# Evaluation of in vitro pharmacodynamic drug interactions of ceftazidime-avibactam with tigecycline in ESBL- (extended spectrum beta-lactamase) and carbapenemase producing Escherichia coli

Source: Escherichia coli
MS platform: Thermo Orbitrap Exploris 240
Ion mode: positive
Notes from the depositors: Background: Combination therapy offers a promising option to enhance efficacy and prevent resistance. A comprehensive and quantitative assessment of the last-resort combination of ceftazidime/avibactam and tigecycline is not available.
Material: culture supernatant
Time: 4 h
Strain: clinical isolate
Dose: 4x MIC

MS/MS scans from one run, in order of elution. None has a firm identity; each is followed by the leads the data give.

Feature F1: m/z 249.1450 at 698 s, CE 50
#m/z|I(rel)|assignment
56.049|24|C3H6N+ loss of C7H15NO5
57.033|3|
58.065|6|C3H8N+ loss of C7H13NO5
74.060|100|C3H8NO+ loss of C7H13NO4
84.044|34|C4H6NO+ loss of C6H15NO4
102.055|11|C4H8NO2+ loss of C6H13NO3
130.050|15|C5H8NO3+ loss of C5H13NO2
148.060|29|C5H10NO4+ loss of C5H11NO
170.044|4|
Result: Best ion formula, uncertain: C10H21N2O5+. Likely class: Carboxylic acids and derivatives. (p = 0.73) The spectrum may be mixed.

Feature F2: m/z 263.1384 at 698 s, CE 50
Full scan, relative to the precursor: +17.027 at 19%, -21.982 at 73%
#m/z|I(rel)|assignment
70.065|100|C4H8N+ loss of C10H11NO3
86.096|5|C5H12N+ loss of C9H7NO3
228.408|18|
Result: Ion C14H19N2O3+, likely [M+H]+ of C14H18N2O3; structure open. (p = 0.90).
Chance of each structure for C14H18N2O3 [M+H]+: Prolylyphenylalanine, O=C(O)C(Cc1ccccc1)NC(=O)C1CCCN1 (30%); not listed (70%)

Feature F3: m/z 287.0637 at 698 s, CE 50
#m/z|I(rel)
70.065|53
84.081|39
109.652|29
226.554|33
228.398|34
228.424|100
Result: The ion is C9H16KN2O6+. Another ion of the same compound would help confirm this. Some main peaks are unassigned, so the spectrum may be mixed.

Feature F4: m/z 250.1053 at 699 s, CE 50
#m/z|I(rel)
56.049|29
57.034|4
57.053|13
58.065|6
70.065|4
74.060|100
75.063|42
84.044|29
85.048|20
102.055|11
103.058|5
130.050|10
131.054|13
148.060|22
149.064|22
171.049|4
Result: Low-mass fragments fit 148.060 C5H10NO4+, 130.050 C5H8NO3+, 102.055 C4H8NO2+, 84.044 C4H6NO+, 74.060 C3H8NO+, 58.065 C3H8N+, 56.049 C3H6N+. Commonly read as 84.044 (glutamate or glutamine fragment), though other structures fit. The spectrum may be mixed.

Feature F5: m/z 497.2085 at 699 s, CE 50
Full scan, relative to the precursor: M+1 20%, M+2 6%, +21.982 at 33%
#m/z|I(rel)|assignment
70.065|100|C4H8N+
127.087|7|C6H11N2O+
141.102|10|C7H13N2O+
169.097|6|C8H13N2O2+
226.120|3|
255.145|7|C11H19N4O3+
312.167|8|
Result: Ion C18H33N4O12+, likely [2M+H]+ of C9H16N2O6; structure open. Likely class: Carboxylic acids and derivatives. Another ion of the same compound would help confirm this. (p = 0.86)

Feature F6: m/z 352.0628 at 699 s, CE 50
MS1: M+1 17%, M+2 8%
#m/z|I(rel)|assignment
74.006|13|C2H4NS+
84.044|100|C4H6NO+
120.012|27|C3H6NO2S+
122.027|32|C3H8NO2S+
122.981|10|
123.055|10|C6H7N2O+
151.983|8|C3H6NO2S2+
231.043|43|C8H11N2O4S+ loss of C3H7NO2S
233.059|31|C8H13N2O4S+ loss of C3H5NO2S
Result: Ion C11H18N3O6S2+, likely [M+H]+ of C11H17N3O6S2; structure open. Likely class: Carboxylic acids and derivatives. (p = 0.73).
Chance of each structure: NC(CSSCC(NC(=O)C1CCC(=O)N1)C(=O)O)C(=O)O as [M+H]+ (in silico) (14%); NC(CSSCC(NC(=O)C(N)CCC(=O)O)C(=O)O)C(=O)O as [M+H-H2O]+ (in silico) (4%); not listed (82%)

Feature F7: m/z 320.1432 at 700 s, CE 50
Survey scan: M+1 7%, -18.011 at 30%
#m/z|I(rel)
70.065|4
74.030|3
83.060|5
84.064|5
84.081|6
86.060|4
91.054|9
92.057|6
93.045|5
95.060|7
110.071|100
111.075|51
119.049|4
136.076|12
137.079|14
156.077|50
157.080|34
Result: Likely YH dipeptide, NC(Cc1ccc(O)cc1)C(=O)NC(Cc1cnc[nH]1)C(=O)O or a close isomer (C15H18N4O4, [M+H]+). Likely class: Carboxylic acids and derivatives. What was isolated is the M+1 isotope of that ion. (p = 0.72)

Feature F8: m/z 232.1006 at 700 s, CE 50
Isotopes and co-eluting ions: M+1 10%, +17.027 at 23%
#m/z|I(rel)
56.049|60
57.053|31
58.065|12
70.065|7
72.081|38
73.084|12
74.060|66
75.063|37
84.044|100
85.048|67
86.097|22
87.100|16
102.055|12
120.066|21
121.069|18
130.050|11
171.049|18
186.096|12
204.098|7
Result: The ion is C9H15N2O5+. What was isolated is the M+1 isotope of that ion. (p = 0.98)

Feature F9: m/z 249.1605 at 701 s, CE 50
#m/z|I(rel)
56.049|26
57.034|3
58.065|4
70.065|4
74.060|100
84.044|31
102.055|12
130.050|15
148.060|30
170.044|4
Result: Low-mass fragments fit 102.055 C4H8NO2+, 84.044 C4H6NO+, 74.060 C3H8NO+, 56.049 C3H6N+. Commonly read as 84.044 (glutamate or glutamine fragment), though other structures fit. The spectrum may be mixed.

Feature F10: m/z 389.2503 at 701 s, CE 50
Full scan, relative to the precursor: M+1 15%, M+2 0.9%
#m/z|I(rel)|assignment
56.049|4|
60.056|22|
69.070|13|C5H9+
70.065|67|C4H8N+
72.081|5|C4H10N+
74.060|24|C3H8NO+
84.081|13|C5H10N+
86.096|100|C5H12N+
100.050|9|C3H6N3O+
112.087|9|C5H10N3+
114.102|3|
115.086|11|C5H11N2O+
116.070|23|C5H10NO2+
129.102|6|C6H13N2O+
130.097|7|C5H12N3O+
142.123|7|C8H16NO+
144.077|10|C5H10N3O2+
158.092|20|C6H12N3O2+
175.119|64|C6H15N4O2+
187.143|10|C9H19N2O2+
215.113|3|
215.139|6|C10H19N2O3+ loss of C6H14N4O2
241.129|3|
259.140|25|C10H19N4O4+ loss of C6H14N2O
276.168|7|
345.223|4|
371.239|5|C16H31N6O4+ loss of H2O
372.225|4|
389.250|46|C16H33N6O5+ precursor
Result: Tentatively Ile-Thr-Arg, CCC(C)C(N)C(=O)NC(C(=O)NC(CCCN=C(N)N)C(=O)O)C(C)O or a related isomer (C16H32N6O5, [M+H]+). Likely class: Polypeptides. (p = 0.52).
Chance of each structure for C16H32N6O5 [M+H]+: Ile-Thr-Arg, CCC(C)C(N)C(=O)NC(C(=O)NC(CCCN=C(N)N)C(=O)O)C(C)O (33%); leucylthreonylarginine, CC(C)CC(N)C(=O)NC(C(=O)NC(CCCN=C(N)N)C(=O)O)C(C)O (3%); not listed (64%)

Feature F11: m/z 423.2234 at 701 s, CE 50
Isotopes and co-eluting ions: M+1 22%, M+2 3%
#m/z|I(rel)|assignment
84.081|100|C5H10N+
101.107|3|
120.081|18|C8H10N+
129.102|30|C6H13N2O+
Result: Tentatively Lys-Phe-Glu, NCCCCC(N)C(=O)NC(Cc1ccccc1)C(=O)NC(CCC(=O)O)C(=O)O or a related isomer (C20H30N4O6, [M+H]+). Likely class: Polypeptides. (p = 0.70).
Chance of each structure for C20H30N4O6 [M+H]+: Lys-Phe-Glu, NCCCCC(N)C(=O)NC(Cc1ccccc1)C(=O)NC(CCC(=O)O)C(=O)O (70%); not listed (30%)

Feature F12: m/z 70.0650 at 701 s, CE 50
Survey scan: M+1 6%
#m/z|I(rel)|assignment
41.038|1|C3H5+ loss of CH3N
43.054|1|C3H7+ loss of HCN
68.049|1|
70.065|100|C4H8N+ precursor
Result: The ion is C4H8N+. (p = 0.99)

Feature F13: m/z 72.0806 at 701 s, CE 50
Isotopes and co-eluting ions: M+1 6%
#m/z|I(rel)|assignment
55.054|100|C4H7+ loss of NH3
57.057|14|
72.081|92|C4H10N+ precursor
Result: The ion is C4H10N+. (p = 1.00)

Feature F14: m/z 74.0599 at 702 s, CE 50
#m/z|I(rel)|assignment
42.931|6|
56.049|89|C3H6N+ loss of H2O
57.033|39|C3H5O+ loss of NH3
74.060|100|C3H8NO+ precursor
Result: The ion is C3H8NO+. (p = 1.00).
Chance of each structure for C3H7NO [M+H]+: Propanamide, CCC(N)=O (4%); N-Methylacetamide, CNC(C)=O (4%); 2-aminoprop-2-en-1-ol, C=C(N)CO (4%); Aminoacetone, CC(=O)CN (4%); 3-aminoprop-2-en-1-ol, NC=CCO (4%); not listed (80%)

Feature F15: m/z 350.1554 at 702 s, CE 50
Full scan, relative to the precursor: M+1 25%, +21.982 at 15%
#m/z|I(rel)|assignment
56.049|28|C3H6N+
70.065|19|C4H8N+
74.060|100|C3H8NO+
76.016|8|
79.968|10|
84.044|45|C4H6NO+
84.081|13|C5H10N+
102.056|12|C4H8NO2+
112.076|22|C6H10NO+
130.050|21|C5H8NO3+
130.086|83|C6H12NO2+
148.060|29|C5H10NO4+
157.098|11|C7H13N2O2+ loss of C6H11NO6
157.137|10|
175.108|20|C7H15N2O3+ loss of C6H9NO5
249.109|17|C9H17N2O6+ loss of C4H7NO2
256.256|9|
280.204|9|
Result: Tentatively Thr-Thr-Glu, CC(O)C(N)C(=O)NC(C(=O)NC(CCC(=O)O)C(=O)O)C(C)O or a related isomer (C13H23N3O8, [M+H]+). Likely class: Polypeptides. (p = 0.53).
Chance of each structure for C13H23N3O8 [M+H]+: Thr-Thr-Glu, CC(O)C(N)C(=O)NC(C(=O)NC(CCC(=O)O)C(=O)O)C(C)O (53%); not listed (47%)

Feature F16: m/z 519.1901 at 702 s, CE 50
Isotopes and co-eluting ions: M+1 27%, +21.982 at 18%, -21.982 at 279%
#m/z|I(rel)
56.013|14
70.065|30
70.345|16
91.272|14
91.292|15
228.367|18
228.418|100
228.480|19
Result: Best ion formula, uncertain: C18H32N4NaO12+. Another ion of the same compound would help confirm this. Some main peaks are unassigned, so the spectrum may be mixed.
